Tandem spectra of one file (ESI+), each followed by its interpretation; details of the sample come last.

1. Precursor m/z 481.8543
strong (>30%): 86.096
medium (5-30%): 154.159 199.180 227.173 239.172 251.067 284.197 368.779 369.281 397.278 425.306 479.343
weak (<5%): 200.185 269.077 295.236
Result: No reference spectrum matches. Formula: undetermined. Low-mass fragments fit 154.159 C10H20N+, 86.096 C5H12N+. tR 562 s.

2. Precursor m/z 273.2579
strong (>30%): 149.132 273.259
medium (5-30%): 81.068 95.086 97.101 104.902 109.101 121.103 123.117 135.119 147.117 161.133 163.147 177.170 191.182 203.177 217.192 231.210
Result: Composition C20H33+; not identified further. tR 581 s.

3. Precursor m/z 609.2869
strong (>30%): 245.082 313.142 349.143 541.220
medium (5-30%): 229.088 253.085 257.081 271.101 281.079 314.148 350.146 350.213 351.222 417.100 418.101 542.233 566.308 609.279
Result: Tentative composition C37H39N2O6+. The selected precursor is its M+2 isotope peak. tR 586 s.

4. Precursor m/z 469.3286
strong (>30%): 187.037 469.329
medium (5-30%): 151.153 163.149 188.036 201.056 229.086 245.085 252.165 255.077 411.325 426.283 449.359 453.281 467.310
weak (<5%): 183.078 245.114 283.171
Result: Tentative composition C28H46NaO4+. A better scan would help confirm this. tR 600 s.

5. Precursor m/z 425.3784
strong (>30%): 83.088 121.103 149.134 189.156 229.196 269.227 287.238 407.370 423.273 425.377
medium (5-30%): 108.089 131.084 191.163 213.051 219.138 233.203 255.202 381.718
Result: Tentative composition C30H49O+. A better scan would help confirm this. Much of the strong signal is not assigned to this ion. tR 579 s.

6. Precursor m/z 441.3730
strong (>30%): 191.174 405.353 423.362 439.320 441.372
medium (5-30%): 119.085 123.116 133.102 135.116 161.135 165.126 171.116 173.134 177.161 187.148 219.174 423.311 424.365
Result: Tentative composition C30H49O2+. tR 587 s.

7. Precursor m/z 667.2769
strong (>30%): 259.098 [C16H11N4+] 427.226 [C29H31O3+] 428.231 563.265 [C34H35N4O4+ loss of C3H4O4] 667.277 [precursor]
medium (5-30%): 105.034 [C7H5O+] 189.054 [C11H9O3+] 254.120 255.106 260.096 434.203 447.221 480.212 [C26H30N3O6+ loss of C11H9NO2] 517.224 564.272 580.265 649.268 650.275
Result: Tentative composition C37H39N4O8+. tR 589 s.

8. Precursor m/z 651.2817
strong (>30%): 573.249 [C35H33N4O4+ loss of C2H6O3] 633.270 [C37H37N4O6+ loss of H2O] 651.281 [precursor]
medium (5-30%): 229.086 [C14H13O3+] 421.203 [C27H25N4O+] 427.221 [C24H31N2O5+] 429.205 [C28H29O4+] 476.219 486.202 [C28H28N3O5+ loss of C9H11NO2] 487.210 [C30H31O6+ loss of C7H8N4O] 488.217 [C28H30N3O5+ loss of C9H9NO2] 500.214 517.222 545.224 574.251 575.267 601.245 [C36H33N4O5+ loss of CH6O2] 634.272
Result: Tentative composition C37H39N4O7+. tR 594 s.

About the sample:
Organism: Citrus sinensis
Mass spectrometer: maXis 4G
Preparation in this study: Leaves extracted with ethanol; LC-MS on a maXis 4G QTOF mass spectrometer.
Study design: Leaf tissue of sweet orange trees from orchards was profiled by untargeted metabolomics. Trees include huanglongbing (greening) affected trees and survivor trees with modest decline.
Material: leaf
Extract: ethanol
Method: maXis 4G LC-MS
Study: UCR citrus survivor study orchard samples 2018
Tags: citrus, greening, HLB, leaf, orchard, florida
